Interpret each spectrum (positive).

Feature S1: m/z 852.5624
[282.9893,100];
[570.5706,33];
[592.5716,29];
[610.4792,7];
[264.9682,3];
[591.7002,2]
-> Best ion formula, uncertain: C43H83NO13P+. A better scan would help confirm this. Observed at 941 s.

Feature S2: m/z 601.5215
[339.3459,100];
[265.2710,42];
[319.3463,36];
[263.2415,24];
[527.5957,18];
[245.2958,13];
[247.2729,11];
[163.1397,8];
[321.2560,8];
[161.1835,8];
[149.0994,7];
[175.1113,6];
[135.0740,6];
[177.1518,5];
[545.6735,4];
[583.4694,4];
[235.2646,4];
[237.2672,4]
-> Best ion formula, uncertain: C39H69O4+. Some main peaks are unassigned, so the spectrum may be mixed. Observed at 944 s.

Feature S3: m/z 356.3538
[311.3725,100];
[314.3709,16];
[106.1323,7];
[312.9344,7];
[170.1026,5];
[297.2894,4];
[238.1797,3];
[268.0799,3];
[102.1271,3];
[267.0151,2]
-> The ion is C22H46NO2+. Some main peaks are unassigned, so the spectrum may be mixed. Observed at 945 s.

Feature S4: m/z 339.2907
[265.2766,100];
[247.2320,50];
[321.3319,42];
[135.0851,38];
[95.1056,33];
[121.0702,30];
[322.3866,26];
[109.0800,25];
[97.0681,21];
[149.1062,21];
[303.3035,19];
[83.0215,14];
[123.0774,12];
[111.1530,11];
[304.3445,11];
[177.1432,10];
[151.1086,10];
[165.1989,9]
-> The ion is C21H39O3+. A better scan would help confirm this. Some main peaks are unassigned, so the spectrum may be mixed. Observed at 945 s.

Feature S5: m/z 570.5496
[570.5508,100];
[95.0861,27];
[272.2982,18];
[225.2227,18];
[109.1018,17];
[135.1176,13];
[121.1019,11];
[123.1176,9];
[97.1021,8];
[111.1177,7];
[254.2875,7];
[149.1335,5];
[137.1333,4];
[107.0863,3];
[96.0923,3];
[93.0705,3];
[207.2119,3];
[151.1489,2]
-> Fragments with one fitting formula: 135.1176 C10H15+, 109.1018 C8H13+, 95.0861 C7H11+. Observed at 947 s.

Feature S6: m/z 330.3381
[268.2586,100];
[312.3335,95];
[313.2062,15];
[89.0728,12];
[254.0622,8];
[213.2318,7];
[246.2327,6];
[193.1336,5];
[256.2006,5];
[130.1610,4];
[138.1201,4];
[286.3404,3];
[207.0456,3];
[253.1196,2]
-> Best ion formula, uncertain: C20H44NO2+. Some main peaks are unassigned, so the spectrum may be mixed. Observed at 952 s.

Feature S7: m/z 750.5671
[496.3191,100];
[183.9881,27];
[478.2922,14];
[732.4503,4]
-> Likely formula C40H80NO9P ([M+H]+, ion C40H81NO9P+). Class: Glycerophospholipids. A better scan would help confirm this. Estimated probability 0.78. Observed at 953 s.

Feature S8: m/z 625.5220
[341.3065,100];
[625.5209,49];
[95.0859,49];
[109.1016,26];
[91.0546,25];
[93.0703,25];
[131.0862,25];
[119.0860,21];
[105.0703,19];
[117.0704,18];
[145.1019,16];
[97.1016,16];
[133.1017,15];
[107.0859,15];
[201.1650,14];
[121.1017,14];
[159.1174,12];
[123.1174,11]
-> Assigned ions: 341.3065 C21H41O3+, 95.0859 C7H11+. Best ion formula, uncertain: C41H69O4+. Observed at 956 s.

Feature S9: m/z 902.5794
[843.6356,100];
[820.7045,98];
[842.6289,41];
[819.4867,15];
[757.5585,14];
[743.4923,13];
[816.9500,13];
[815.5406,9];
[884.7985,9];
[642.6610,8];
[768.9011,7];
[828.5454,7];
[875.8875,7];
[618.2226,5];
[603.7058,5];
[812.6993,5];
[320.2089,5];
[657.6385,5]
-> Best ion formula, uncertain: C47H85NO13P+. A better scan would help confirm this. Some main peaks are unassigned, so the spectrum may be mixed. Observed at 958 s.

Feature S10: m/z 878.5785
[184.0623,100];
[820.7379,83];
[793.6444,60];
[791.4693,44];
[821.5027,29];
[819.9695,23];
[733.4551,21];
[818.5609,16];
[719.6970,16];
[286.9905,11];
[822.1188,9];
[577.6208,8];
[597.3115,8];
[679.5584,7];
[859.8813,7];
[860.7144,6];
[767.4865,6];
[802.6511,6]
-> Peaks explained: 818.5609 C43H81NO11P+, 767.4865 C42H72O10P+, 184.0623 C8H10NO4+. Best ion formula, uncertain: C45H85NO13P+. Observed at 960 s.

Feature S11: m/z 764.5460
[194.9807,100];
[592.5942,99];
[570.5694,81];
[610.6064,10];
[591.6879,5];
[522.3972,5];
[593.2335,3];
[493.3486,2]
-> Best ion formula, uncertain: C40H79NO10P+. A better scan would help confirm this. Observed at 967 s.

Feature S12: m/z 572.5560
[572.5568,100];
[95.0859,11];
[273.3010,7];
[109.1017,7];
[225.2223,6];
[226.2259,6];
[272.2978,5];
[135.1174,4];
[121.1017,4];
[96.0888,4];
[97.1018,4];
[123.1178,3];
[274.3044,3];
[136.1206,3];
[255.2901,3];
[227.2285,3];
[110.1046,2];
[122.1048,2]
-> Fragments with one fitting formula: 135.1174 C10H15+, 109.1017 C8H13+, 95.0859 C7H11+. Observed at 967 s.

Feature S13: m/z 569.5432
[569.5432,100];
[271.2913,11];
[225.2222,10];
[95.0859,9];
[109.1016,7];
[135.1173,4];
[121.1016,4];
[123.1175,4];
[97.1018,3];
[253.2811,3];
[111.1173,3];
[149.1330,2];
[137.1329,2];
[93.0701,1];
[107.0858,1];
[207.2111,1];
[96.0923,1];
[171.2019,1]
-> Fragments with one fitting formula: 135.1173 C10H15+, 109.1016 C8H13+, 95.0859 C7H11+. Observed at 977 s.

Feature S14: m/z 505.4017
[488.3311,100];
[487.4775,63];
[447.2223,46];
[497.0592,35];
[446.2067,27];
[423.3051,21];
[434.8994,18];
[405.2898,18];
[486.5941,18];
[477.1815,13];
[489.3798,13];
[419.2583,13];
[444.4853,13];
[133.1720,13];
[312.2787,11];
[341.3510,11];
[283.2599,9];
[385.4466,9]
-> Best ion formula, uncertain: C30H53N2O4+. A better scan would help confirm this. Some main peaks are unassigned, so the spectrum may be mixed. Observed at 981 s.

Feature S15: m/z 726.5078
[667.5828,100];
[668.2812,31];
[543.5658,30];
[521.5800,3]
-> Best ion formula, uncertain: C38H74NNaO8P+. A better scan would help confirm this. Some main peaks are unassigned, so the spectrum may be mixed. Observed at 982 s.

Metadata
Source: Homo sapiens
Acquired on: LTQ Orbitrap Velos
Sample: strain: HEK293T; treatment: viral protein M plasmid; time: 48 h; material: cells
Study: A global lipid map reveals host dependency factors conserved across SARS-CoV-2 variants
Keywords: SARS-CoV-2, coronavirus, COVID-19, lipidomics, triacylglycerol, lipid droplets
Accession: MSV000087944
